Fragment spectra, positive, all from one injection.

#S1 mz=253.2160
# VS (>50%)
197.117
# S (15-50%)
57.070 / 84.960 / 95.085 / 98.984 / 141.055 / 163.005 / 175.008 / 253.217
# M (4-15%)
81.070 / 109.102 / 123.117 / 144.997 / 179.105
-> Ion formula probably C16H29O2+. The call may need more than this one scan. Some main peaks are unassigned, so the spectrum may be mixed. The spectrum may be mixed. RT = 14.8 min Collision energy 32.

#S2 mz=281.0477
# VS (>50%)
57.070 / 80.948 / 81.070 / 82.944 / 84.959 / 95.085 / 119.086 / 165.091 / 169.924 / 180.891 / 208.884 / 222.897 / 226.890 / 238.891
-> Likely inorganic or metal-containing ion. A better scan would help confirm this. (p = 0.78) The spectrum may be mixed. RT = 14.9 min Collision energy 32.

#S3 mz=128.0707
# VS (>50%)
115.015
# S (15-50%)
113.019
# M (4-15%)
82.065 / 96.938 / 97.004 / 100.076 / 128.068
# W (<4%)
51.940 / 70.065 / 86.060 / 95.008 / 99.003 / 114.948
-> Composition C6H10NO2+; not identified further. A better scan would help confirm this. Some main peaks are unassigned, so the spectrum may be mixed. The spectrum may be mixed. RT = 14.9 min Collision energy 32.

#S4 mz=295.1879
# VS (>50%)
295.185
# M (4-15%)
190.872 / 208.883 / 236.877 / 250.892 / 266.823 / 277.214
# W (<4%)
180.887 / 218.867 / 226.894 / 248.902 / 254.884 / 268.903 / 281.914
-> Likely inorganic or metal-containing ion. (p = 0.80). RT = 14.9 min Collision energy 32.

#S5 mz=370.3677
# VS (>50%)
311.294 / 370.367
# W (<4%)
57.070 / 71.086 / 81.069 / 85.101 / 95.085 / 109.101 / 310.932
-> Likely Choline stearate, CCCCCCCCCCCCCCCCCC(=O)OCC[N+](C)(C)C or a close isomer (C23H48NO2, [M]+). Class: Organonitrogen compounds. (p = 0.79). RT = 14.9 min Collision energy 32.
Structure candidates for C23H48NO2 [M]+, most likely first: 0.79 Choline stearate, CCCCCCCCCCCCCCCCCC(=O)OCC[N+](C)(C)C | 0.21 other

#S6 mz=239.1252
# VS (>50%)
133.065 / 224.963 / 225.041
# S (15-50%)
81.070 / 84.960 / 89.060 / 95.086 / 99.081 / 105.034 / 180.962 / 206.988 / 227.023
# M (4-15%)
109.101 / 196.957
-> Likely metal adduct ion. (p = 0.93) The spectrum may be mixed. RT = 14.9 min Collision energy 32.

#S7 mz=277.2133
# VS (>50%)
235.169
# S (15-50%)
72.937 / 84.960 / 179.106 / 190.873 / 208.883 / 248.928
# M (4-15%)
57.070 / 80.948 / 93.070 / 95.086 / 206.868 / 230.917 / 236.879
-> Small ions: 95.086 C7H11+, 57.070 C4H9+. The spectrum may be mixed. RT = 14.9 min Collision energy 32.

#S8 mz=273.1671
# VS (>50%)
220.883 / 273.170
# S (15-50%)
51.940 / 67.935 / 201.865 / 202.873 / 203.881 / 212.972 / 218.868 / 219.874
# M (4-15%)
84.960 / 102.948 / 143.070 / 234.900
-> Likely inorganic or metal-containing ion. (p = 0.80) The spectrum may be mixed. RT = 14.9 min Collision energy 32.

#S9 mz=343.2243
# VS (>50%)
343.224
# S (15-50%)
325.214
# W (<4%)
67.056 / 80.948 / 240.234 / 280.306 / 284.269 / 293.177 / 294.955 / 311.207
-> Ion formula probably C20H32NaO3+. (p = 0.65). RT = 14.9 min Collision energy 32.
Structure candidates for C20H32O3 [M+Na]+, most likely first: 0.04 Isonerylgeraniol-18-oic acid, CC(C)=CCCC(=CCCC(C)=CCCC(C)=CCO)C(=O)O | 0.04 CC(C)=CCCC(=CCCC(C=O)=CCCC(C)=CCO)CO | 0.03 omega-hydroxygeranylgeranic acid, CC(=CCCC(C)=CCCC(C)=CCCC(C)=CC(=O)O)CO | 0.89 other

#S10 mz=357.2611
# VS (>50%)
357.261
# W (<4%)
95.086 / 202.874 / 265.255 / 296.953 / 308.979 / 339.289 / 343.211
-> Composition C18H38NaO5+; not identified further. Another ion of the same compound would help confirm this. RT = 14.9 min Collision energy 32.

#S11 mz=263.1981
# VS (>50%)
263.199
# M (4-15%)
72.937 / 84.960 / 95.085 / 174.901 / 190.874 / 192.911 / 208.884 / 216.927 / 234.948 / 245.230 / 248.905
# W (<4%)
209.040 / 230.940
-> Composition C15H28NaO2+; not identified further. Another ion of the same compound would help confirm this. RT = 14.9 min Collision energy 32.

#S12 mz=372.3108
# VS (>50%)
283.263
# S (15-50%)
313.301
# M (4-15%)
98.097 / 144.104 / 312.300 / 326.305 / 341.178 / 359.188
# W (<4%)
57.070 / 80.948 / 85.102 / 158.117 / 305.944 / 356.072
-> Ion formula probably C21H42NO4+. A better scan would help confirm this. (p = 0.78) The spectrum may be mixed. RT = 14.9 min Collision energy 32.

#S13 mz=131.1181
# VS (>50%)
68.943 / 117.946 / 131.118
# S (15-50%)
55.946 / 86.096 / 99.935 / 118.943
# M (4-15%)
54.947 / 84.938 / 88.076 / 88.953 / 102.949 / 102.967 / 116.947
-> Likely inorganic or metal-containing ion. (p = 0.80) The spectrum may be mixed. RT = 14.9 min Collision energy 32.

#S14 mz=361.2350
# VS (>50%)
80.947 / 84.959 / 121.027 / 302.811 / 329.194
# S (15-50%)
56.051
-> Composition C20H34NaO4+; not identified further. Another ion of the same compound would help confirm this. RT = 14.9 min Collision energy 32.

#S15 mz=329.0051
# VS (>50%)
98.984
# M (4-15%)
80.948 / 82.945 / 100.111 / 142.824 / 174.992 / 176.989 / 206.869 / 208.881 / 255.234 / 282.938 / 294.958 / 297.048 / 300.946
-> Likely inorganic or metal-containing ion. (p = 0.80) The spectrum may be mixed. RT = 14.9 min Collision energy 32.

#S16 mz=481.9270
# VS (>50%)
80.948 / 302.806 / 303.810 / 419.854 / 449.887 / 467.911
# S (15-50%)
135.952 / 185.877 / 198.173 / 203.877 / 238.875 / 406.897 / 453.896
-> Likely inorganic or metal-containing ion. (p = 0.65). RT = 14.9 min Collision energy 32.

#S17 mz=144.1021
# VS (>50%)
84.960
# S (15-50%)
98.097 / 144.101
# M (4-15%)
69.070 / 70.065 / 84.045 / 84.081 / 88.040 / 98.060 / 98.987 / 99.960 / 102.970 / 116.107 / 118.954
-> Composition C7H14NO2+; not identified further. RT = 14.9 min Collision energy 32.

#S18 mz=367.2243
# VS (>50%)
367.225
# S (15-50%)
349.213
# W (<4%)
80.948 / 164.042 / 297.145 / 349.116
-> Ion formula probably C22H32NaO3+. (p = 0.65). RT = 15.0 min Collision energy 32.
Structure candidates for C22H32O3 [M+Na]+, most likely first: 0.18 anacardic acid diene, CCCC=CCC=CCCCCCCCc1cccc(O)c1C(=O)O | 0.03 C=C(C)C1CCC(C)=CC1c1c(O)cc(CCCCC)c(CO)c1O | 0.79 other

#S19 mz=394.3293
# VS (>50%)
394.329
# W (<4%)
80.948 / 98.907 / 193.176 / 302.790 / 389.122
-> Composition C22H45NNaO3+; not identified further. Another ion of the same compound would help confirm this. RT = 15.0 min Collision energy 32.

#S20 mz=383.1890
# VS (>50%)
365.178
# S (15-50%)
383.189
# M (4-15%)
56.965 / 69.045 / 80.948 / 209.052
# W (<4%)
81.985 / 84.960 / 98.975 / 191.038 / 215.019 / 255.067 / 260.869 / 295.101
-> Losses from the precursor: H2O to 365.178. Small ions: 69.045 C3H5N2+. RT = 15.0 min Collision energy 32.

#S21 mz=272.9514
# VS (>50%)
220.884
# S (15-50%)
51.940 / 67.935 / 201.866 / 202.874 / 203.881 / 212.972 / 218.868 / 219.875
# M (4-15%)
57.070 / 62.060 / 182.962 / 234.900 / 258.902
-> Likely inorganic or metal-containing ion. (p = 0.80) The spectrum may be mixed. RT = 15.0 min Collision energy 32.

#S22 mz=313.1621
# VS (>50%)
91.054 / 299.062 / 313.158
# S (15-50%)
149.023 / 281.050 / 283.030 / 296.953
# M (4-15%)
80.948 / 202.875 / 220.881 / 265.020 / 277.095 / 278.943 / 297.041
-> Small ions: 91.054 C7H7+. Possible markers: 91.054 (benzyl or tropylium). The spectrum may be mixed. RT = 15.0 min Collision energy 32.

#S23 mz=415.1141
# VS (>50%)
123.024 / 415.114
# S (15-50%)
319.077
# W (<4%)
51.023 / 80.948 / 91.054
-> C26H17F2O3+; most likely C26H16F2O3 as [M+H]+. No structure assigned. Class: Benzene and substituted derivatives. (p = 0.84). RT = 15.0 min Collision energy 32.
Structure candidates for C26H16F2O3 [M+H]+, most likely first: 0.46 O=C(c1ccc(F)cc1)c1ccc(Oc2ccc(C(=O)c3ccc(F)cc3)cc2)cc1 | 0.07 O=C(c1ccc(Oc2ccc(C(=O)c3ccccc3F)cc2)cc1)c1ccccc1F | 0.06 O=C(c1ccc(Oc2ccc(C(=O)c3cccc(F)c3)cc2)cc1)c1cccc(F)c1 | 0.41 other

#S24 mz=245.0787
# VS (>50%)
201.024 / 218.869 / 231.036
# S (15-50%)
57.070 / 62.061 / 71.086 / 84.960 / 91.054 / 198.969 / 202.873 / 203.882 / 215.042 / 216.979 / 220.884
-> Small ions: 91.054 C7H7+, 71.086 C5H11+, 62.061 C2H8NO+, 57.070 C4H9+. Possible markers: 91.054 (benzyl or tropylium). The spectrum may be mixed. RT = 15.0 min Collision energy 32.

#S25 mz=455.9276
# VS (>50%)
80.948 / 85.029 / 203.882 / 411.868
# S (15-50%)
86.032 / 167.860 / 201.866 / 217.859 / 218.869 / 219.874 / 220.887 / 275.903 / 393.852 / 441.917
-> Likely inorganic or metal-containing ion. (p = 0.80). RT = 15.0 min Collision energy 32.

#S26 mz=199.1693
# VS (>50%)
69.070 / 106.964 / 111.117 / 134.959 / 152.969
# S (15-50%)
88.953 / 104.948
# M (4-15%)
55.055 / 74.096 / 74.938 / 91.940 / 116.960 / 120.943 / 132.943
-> Ion formula probably C12H23O2+. Some main peaks are unassigned, so the spectrum may be mixed. The spectrum may be mixed. RT = 15.0 min Collision energy 32.

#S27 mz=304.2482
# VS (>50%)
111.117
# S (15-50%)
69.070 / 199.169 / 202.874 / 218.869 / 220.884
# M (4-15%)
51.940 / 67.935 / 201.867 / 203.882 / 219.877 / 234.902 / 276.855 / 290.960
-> Likely 2,2,4-Trimethyl-1,3-pentadienol diisobutyrate, CC(C)C(=O)OCC(C)(C)C(OC(=O)C(C)C)C(C)C (C16H30O4, [M+NH4]+). (p = 0.72). RT = 15.0 min Collision energy 32.
Structure candidates for C16H30O4 [M+NH4]+, most likely first: 0.72 2,2,4-Trimethyl-1,3-pentadienol diisobutyrate, CC(C)C(=O)OCC(C)(C)C(OC(=O)C(C)C)C(C)C | 0.05 2,4,4-trimethylpentane-1,3-diyl bis(2-methylpropanoate), CC(C)C(=O)OCC(C)C(OC(=O)C(C)C)C(C)(C)C | 0.05 (3-butanoyloxy-2,2,4-trimethylpentyl) butanoate, CCCC(=O)OCC(C)(C)C(OC(=O)CCC)C(C)C | 0.18 other

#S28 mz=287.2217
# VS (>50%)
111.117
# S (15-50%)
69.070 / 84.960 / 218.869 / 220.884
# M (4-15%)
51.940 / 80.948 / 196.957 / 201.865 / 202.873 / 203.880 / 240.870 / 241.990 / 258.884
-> Likely 2,2,4-Trimethyl-1,3-pentadienol diisobutyrate, CC(C)C(=O)OCC(C)(C)C(OC(=O)C(C)C)C(C)C (C16H30O4, [M+H]+). Class: Carboxylic acids and derivatives. (p = 0.80). RT = 15.0 min Collision energy 32.
Structure candidates for C16H30O4 [M+H]+, most likely first: 0.80 2,2,4-Trimethyl-1,3-pentadienol diisobutyrate, CC(C)C(=O)OCC(C)(C)C(OC(=O)C(C)C)C(C)C | 0.04 2,4,4-trimethylpentane-1,3-diyl bis(2-methylpropanoate), CC(C)C(=O)OCC(C)C(OC(=O)C(C)C)C(C)(C)C | 0.16 other

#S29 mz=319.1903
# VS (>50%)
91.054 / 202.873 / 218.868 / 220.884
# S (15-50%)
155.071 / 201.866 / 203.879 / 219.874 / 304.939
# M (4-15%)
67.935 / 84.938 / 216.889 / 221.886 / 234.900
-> Ion formula probably C19H27O4+. The spectrum may be mixed. RT = 15.0 min Collision energy 32.

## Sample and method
Organism or sample type: Homo sapiens
Acquired on: Thermo Q Exactive HF-X Orbitrap
Preparation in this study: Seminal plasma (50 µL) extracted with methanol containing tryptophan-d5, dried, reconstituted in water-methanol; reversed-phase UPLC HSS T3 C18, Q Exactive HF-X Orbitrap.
Birth outcome: Not-live birth
Material: seminal plasma
Clinical group: normal semen quality
Sample: seminal quality: NSQ
Dataset: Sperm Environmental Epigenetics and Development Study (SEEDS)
